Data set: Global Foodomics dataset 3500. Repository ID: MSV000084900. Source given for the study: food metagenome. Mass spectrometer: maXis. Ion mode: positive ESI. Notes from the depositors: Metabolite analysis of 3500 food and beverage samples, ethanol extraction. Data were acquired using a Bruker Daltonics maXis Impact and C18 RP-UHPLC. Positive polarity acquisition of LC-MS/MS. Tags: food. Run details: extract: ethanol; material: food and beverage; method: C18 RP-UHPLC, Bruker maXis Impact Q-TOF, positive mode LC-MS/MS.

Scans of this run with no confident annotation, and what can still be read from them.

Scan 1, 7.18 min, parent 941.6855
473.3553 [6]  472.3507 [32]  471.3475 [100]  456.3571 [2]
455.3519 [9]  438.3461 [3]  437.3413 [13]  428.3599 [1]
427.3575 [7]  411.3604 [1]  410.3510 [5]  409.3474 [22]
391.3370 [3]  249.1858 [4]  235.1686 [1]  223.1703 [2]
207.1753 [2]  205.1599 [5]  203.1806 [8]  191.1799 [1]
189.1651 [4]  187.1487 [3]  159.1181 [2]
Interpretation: Tentatively enoxolone, CC1(C(=O)O)CCC2(C)CCC3(C)C(=CC(=O)C4C5(C)CCC(O)C(C)(C)C5CCC43C)C2C1 or a related isomer (C30H46O4, [2M+H]+). Another ion of the same compound would help confirm this.
Peak assignments: 471.3475 C30H47O4+; 409.3474 C29H45O+; 205.1599 C14H21O+; 203.1806 C15H23+

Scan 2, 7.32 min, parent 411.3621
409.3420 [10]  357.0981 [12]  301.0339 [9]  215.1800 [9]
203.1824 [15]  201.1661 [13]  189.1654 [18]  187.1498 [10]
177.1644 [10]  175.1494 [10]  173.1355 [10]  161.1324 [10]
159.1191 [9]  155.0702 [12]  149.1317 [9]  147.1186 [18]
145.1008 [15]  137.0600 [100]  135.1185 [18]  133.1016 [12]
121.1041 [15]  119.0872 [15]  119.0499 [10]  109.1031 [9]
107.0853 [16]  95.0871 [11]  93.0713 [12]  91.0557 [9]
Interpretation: Tentative composition C29H47O+. Much of the strong signal is not assigned to this ion.

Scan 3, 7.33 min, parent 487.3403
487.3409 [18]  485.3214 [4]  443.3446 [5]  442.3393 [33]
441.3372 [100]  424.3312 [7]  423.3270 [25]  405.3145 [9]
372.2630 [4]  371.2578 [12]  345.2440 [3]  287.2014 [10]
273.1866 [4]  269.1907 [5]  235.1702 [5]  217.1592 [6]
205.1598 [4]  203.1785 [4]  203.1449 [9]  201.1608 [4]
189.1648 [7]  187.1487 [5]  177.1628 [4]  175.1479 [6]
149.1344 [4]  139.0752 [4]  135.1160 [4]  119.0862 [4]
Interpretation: Tentative composition C28H48NaO5+.
Peak assignments: 487.3409 precursor; 441.3372 C27H46NaO3+ loss of CH2O2; 423.3270 C27H44NaO2+ loss of CH2O2 + H2O; 371.2578 C22H36NaO3+ loss of C6H12O2; 269.1907 C17H26NaO+; 235.1702 C15H23O2+; 217.1592 C15H21O+; 205.1598 C14H21O+; 203.1449 C14H19O+; 189.1648 C14H21+; 187.1487 C14H19+

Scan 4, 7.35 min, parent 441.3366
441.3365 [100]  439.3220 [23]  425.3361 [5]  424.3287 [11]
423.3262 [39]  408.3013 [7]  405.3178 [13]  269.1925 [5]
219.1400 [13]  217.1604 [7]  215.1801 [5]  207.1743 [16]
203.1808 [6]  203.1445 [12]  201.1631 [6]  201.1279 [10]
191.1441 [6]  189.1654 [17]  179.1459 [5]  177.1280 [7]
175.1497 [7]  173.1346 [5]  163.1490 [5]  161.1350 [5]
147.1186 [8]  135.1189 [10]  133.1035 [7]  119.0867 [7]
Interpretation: Ion C29H45O3+, likely [M+H]+ of C29H44O3; structure open.
Peak assignments: 441.3365 precursor; 405.3178 C29H41O+ loss of 2 H2O; 269.1925 C19H25O+ loss of C10H20O2; 219.1400 C14H19O2+; 217.1604 C15H21O+; 215.1801 C16H23+; 203.1808 C15H23+; 203.1445 C14H19O+; 201.1279 C14H17O+; 191.1441 C13H19O+; 189.1654 C14H21+; 177.1280 C12H17O+; 175.1497 C13H19+; 173.1346 C13H17+; 163.1490 C12H19+; 147.1186 C11H15+; 119.0867 C9H11+

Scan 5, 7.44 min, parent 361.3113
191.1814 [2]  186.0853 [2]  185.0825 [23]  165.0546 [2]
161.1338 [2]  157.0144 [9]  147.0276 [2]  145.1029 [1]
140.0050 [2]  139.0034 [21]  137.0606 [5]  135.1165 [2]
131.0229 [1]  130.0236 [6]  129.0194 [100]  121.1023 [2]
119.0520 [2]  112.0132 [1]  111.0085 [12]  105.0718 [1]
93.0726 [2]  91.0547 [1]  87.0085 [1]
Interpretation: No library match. No confident formula. Fragments with one fitting formula: 129.0194 C5H5O4+, 111.0085 C5H3O3+.

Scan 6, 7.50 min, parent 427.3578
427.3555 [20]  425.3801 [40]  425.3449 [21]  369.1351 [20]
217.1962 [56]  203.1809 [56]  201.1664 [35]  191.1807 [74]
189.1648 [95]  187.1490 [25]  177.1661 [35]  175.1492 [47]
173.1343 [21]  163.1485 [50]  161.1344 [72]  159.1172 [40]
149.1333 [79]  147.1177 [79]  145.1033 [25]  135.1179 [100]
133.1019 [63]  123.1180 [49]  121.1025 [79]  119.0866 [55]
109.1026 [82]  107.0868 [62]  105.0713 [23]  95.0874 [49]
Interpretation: Ion C29H47O2+, likely [M+H]+ of C29H46O2; structure open.
Peak assignments: 427.3555 precursor; 217.1962 C16H25+; 203.1809 C15H23+; 191.1807 C14H23+; 189.1648 C14H21+; 187.1490 C14H19+; 175.1492 C13H19+; 173.1343 C13H17+; 163.1485 C12H19+; 161.1344 C12H17+; 159.1172 C12H15+; 149.1333 C11H17+; 147.1177 C11H15+; 135.1179 C10H15+; 133.1019 C10H13+; 123.1180 C9H15+; 121.1025 C9H13+; 119.0866 C9H11+; 109.1026 C8H13+; 107.0868 C8H11+; 105.0713 C8H9+

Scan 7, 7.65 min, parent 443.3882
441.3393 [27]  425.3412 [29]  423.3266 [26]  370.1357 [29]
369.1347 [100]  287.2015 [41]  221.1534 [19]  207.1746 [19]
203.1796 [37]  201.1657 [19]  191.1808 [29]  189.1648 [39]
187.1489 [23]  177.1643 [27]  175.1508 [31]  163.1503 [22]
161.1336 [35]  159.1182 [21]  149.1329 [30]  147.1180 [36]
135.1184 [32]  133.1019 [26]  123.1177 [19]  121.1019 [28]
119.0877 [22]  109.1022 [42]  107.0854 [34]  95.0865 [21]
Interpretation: Composition C30H51O2+; not identified further. Class: Prenol lipids.
Ranked candidates: 11% Betulin, C=C(C)C1CCC2(CO)CCC3(C)C(CCC4C5(C)CCC(O)C(C)(C)C5CCC43C)C12 as [M+H]+; 6% Protopanaxadiol, CC(C)=CCCC(C)(O)C1CCC2(C)C1C(O)CC1C3(C)CCC(O)C(C)(C)C3CCC12C as [M+H-H2O]+; 5% Uvaol, CC1CCC2(CO)CCC3(C)C(=CCC4C5(C)CCC(O)C(C)(C)C5CCC43C)C2C1C as [M+H]+; 78% not listed
Peak assignments: 287.2015 C19H27O2+ loss of C11H24; 207.1746 C14H23O+; 201.1657 C15H21+; 191.1808 C14H23+; 189.1648 C14H21+; 187.1489 C14H19+; 177.1643 C13H21+; 161.1336 C12H17+; 159.1182 C12H15+; 149.1329 C11H17+; 147.1180 C11H15+; 135.1184 C10H15+; 133.1019 C10H13+; 123.1177 C9H15+; 121.1019 C9H13+; 109.1022 C8H13+; 107.0854 C8H11+; 95.0865 C7H11+

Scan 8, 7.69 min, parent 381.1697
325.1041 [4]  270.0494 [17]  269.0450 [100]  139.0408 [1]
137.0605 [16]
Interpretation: Tentatively 8-Desoxygartanin, CC(C)=CCc1c(O)c(CC=C(C)C)c2oc3c(O)cccc3c(=O)c2c1O or a related isomer (C23H24O5, [M+H]+). Class: Benzopyrans.
Ranked candidates for C23H24O5 [M+H]+: 38% 8-Desoxygartanin, CC(C)=CCc1c(O)c(CC=C(C)C)c2oc3c(O)cccc3c(=O)c2c1O; 13% 1,3,8-trihydroxy-2,4-bis(3-methylbut-2-enyl)xanthen-9-one, CC(C)=CCc1c(O)c(CC=C(C)C)c2oc3cccc(O)c3c(=O)c2c1O; 5% 1,3,6-trihydroxy-2,5-bis(3-methylbut-2-enyl)xanthen-9-one, CC(C)=CCc1c(O)cc2oc3c(CC=C(C)C)c(O)ccc3c(=O)c2c1O; 44% not listed
Peak assignments: 269.0450 C15H9O5+ loss of C8H16; 137.0605 C8H9O2+

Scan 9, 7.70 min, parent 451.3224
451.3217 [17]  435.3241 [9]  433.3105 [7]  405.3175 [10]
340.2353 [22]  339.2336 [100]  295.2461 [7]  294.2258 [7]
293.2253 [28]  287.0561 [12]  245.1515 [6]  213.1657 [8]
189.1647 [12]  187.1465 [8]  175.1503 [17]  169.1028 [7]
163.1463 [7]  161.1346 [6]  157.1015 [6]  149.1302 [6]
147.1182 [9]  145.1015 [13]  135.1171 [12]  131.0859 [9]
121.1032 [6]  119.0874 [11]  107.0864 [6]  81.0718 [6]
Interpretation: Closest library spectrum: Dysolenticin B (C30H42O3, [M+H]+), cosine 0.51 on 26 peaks; too weak to name it. No confident formula. Precursor loses CH2O2 to 405.3175. Fragments with one fitting formula: 169.1028 C13H13+, 157.1015 C12H13+, 147.1182 C11H15+, 145.1015 C11H13+, 135.1171 C10H15+, 131.0859 C10H11+, 107.0864 C8H11+.

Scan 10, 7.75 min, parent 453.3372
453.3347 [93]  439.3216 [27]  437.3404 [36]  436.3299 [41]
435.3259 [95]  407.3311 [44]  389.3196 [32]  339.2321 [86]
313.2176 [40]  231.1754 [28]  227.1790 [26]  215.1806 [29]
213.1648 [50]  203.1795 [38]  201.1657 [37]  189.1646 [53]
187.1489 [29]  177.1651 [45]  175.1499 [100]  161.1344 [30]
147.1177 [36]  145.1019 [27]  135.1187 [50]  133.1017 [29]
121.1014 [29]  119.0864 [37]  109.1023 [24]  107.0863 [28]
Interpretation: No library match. Tentative formulas, best first: C23H50O6P+, score 0.30. Fragments with one fitting formula: 147.1177 C11H15+, 145.1019 C11H13+, 133.1017 C10H13+, 121.1014 C9H13+, 119.0864 C9H11+, 109.1023 C8H13+, 107.0863 C8H11+.

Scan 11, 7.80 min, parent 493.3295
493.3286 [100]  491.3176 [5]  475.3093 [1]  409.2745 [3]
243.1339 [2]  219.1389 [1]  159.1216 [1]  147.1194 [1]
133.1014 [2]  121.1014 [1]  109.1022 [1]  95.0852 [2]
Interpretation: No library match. No confident formula. Fragments with one fitting formula: 133.1014 C10H13+, 121.1014 C9H13+, 109.1022 C8H13+.

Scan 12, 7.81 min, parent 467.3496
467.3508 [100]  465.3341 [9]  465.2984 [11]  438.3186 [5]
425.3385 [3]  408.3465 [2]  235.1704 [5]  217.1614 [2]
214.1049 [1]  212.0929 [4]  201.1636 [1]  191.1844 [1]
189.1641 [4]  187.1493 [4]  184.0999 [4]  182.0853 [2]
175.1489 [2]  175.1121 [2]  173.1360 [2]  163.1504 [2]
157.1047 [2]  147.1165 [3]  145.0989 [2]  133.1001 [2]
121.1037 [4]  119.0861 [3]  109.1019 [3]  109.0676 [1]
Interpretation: Tentative composition C26H47N2O5+. Another ion of the same compound would help confirm this.

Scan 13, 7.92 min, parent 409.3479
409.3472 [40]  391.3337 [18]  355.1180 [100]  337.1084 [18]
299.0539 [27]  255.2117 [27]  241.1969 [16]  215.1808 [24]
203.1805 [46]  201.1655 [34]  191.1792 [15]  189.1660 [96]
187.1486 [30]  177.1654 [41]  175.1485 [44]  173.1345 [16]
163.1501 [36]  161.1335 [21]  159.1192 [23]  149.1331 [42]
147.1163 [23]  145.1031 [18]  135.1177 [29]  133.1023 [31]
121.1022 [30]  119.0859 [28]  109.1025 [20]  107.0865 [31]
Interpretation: Composition C29H45O+; not identified further.
Ranked candidates for C29H44O [M+H]+: 16% 24-Norursa-3,12-dien-11-one, CC1=CCCC2(C)C1CCC1(C)C2C(=O)C=C2C3C(C)C(C)CCC3(C)CCC21C; 3% CC1(C)CCC2=C(C1)C1=CCC3C4(C)CCC(=O)C(C)(C)C4CCC3(C)C1(C)CC2 (in silico); 81% not listed
Peak assignments: 409.3472 precursor; 255.2117 C19H27+ loss of C10H18O; 241.1969 C18H25+ loss of C11H20O; 215.1808 C16H23+ loss of C13H22O; 203.1805 C15H23+; 201.1655 C15H21+; 189.1660 C14H21+; 187.1486 C14H19+; 177.1654 C13H21+; 175.1485 C13H19+; 173.1345 C13H17+; 163.1501 C12H19+; 161.1335 C12H17+; 149.1331 C11H17+; 145.1031 C11H13+; 135.1177 C10H15+; 133.1023 C10H13+; 121.1022 C9H13+; 119.0859 C9H11+; 109.1025 C8H13+; 107.0865 C8H11+

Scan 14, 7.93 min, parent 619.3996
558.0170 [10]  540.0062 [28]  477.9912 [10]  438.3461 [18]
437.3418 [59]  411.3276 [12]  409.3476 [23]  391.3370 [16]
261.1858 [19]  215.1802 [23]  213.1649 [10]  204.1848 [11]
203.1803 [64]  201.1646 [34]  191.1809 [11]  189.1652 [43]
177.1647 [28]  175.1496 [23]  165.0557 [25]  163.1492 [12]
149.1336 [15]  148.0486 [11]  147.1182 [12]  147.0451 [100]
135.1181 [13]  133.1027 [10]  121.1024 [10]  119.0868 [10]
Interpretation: Tentatively 3-O-cis-Coumaroylmaslinic acid, CC1(C)CCC2(C(=O)O)CCC3(C)C(=CCC4C5(C)CC(O)C(OC(=O)C=Cc6ccc(O)cc6)C(C)(C)C5CCC43C)C2C1 or a related isomer (C39H54O6, [M+H]+).
Ranked candidates for C39H54O6 [M+H]+: 17% 3-O-cis-Coumaroylmaslinic acid, CC1(C)CCC2(C(=O)O)CCC3(C)C(=CCC4C5(C)CC(O)C(OC(=O)C=Cc6ccc(O)cc6)C(C)(C)C5CCC43C)C2C1; 9% CC1CCC2(C(=O)O)CCC3(C)C(=CCC4C5(C)CC(O)C(OC(=O)C=Cc6ccc(O)cc6)C(C)(C)C5CCC43C)C2C1C; 74% not listed
Peak assignments: 411.3276 C28H43O2+; 409.3476 C29H45O+; 391.3370 C29H43+; 261.1858 C17H25O2+; 215.1802 C16H23+; 213.1649 C16H21+; 203.1803 C15H23+; 201.1646 C15H21+; 191.1809 C14H23+; 189.1652 C14H21+; 177.1647 C13H21+; 175.1496 C13H19+; 165.0557 C9H9O3+; 163.1492 C12H19+; 149.1336 C11H17+; 147.1182 C11H15+; 147.0451 C9H7O2+; 135.1181 C10H15+; 133.1027 C10H13+; 121.1024 C9H13+; 119.0868 C9H11+

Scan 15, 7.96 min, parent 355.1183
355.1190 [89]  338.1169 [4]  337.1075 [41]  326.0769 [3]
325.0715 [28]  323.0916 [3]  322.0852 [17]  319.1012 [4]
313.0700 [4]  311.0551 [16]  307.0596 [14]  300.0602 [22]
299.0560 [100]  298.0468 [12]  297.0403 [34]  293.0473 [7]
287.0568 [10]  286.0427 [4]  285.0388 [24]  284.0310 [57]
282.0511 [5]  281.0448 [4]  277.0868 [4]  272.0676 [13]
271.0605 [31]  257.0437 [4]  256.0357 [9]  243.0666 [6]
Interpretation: Ion C20H19O6+, likely [M+H]+ of C20H18O6; structure open.
Peak assignments: 355.1190 precursor; 337.1075 C20H17O5+ loss of H2O; 325.0715 C18H13O6+ loss of C2H6; 322.0852 C19H14O5+•; 299.0560 C16H11O6+ loss of C4H8; 297.0403 C16H9O6+ loss of C4H10; 293.0473 C17H9O5+ loss of C3H10O; 287.0568 C15H11O6+ loss of C5H8; 271.0605 C15H11O5+ loss of C5H8O; 243.0666 C14H11O4+ loss of C6H8O2

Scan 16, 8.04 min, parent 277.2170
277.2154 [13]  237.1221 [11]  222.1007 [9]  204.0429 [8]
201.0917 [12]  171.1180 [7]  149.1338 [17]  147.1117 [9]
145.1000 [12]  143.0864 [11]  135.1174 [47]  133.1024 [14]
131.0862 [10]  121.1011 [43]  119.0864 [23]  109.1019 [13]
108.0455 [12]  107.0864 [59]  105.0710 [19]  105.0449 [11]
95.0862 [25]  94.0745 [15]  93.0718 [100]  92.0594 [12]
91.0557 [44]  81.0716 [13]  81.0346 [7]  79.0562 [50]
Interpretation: Composition C18H29O2+; not identified further. This scan alone may not settle the call.
Peak assignments: 277.2154 precursor; 149.1338 C11H17+ loss of C7H12O2; 143.0864 C11H11+ loss of C7H18O2; 135.1174 C10H15+ loss of C8H14O2; 133.1024 C10H13+ loss of C8H16O2; 131.0862 C10H11+ loss of C8H18O2; 121.1011 C9H13+ loss of C9H16O2; 119.0864 C9H11+ loss of C9H18O2; 109.1019 C8H13+ loss of C10H16O2; 107.0864 C8H11+ loss of C10H18O2; 105.0710 C8H9+ loss of C10H20O2; 95.0862 C7H11+ loss of C11H18O2; 91.0557 C7H7+ loss of C11H22O2; 81.0346 C5H5O+ loss of C13H24O

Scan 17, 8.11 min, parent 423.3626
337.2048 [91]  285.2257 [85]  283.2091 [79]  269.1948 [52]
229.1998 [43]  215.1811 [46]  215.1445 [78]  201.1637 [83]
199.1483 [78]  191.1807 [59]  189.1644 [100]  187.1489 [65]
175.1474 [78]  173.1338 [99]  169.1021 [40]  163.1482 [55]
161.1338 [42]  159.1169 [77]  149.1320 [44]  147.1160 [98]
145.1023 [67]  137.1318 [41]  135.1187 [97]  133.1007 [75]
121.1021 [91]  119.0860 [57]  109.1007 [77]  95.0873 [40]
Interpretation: Composition C30H47O+; not identified further.

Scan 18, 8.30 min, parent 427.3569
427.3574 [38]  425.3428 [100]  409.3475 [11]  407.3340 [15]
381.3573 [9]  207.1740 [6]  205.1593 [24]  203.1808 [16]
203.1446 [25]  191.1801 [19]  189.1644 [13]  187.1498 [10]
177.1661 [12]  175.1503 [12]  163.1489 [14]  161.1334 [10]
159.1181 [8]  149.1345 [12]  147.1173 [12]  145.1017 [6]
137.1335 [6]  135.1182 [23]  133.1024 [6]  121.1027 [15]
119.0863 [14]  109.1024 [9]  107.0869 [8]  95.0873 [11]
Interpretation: Tentative composition C29H47O2+.
Peak assignments: 427.3574 precursor; 409.3475 C29H45O+ loss of H2O; 205.1593 C14H21O+; 203.1808 C15H23+; 203.1446 C14H19O+; 191.1801 C14H23+; 189.1644 C14H21+; 187.1498 C14H19+; 163.1489 C12H19+; 161.1334 C12H17+; 159.1181 C12H15+; 147.1173 C11H15+; 145.1017 C11H13+; 137.1335 C10H17+; 135.1182 C10H15+; 133.1024 C10H13+; 121.1027 C9H13+; 119.0863 C9H11+; 109.1024 C8H13+; 107.0869 C8H11+

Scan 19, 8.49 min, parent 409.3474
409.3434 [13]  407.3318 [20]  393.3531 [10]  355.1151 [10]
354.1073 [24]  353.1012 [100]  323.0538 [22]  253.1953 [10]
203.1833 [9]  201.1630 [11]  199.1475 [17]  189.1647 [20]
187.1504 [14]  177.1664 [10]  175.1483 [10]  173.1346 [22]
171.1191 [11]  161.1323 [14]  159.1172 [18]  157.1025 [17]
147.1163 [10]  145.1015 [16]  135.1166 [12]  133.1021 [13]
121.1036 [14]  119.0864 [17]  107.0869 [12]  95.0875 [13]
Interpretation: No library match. No confident formula. Fragments with one fitting formula: 159.1172 C12H15+, 157.1025 C12H13+, 145.1015 C11H13+, 133.1021 C10H13+, 119.0864 C9H11+, 107.0869 C8H11+.
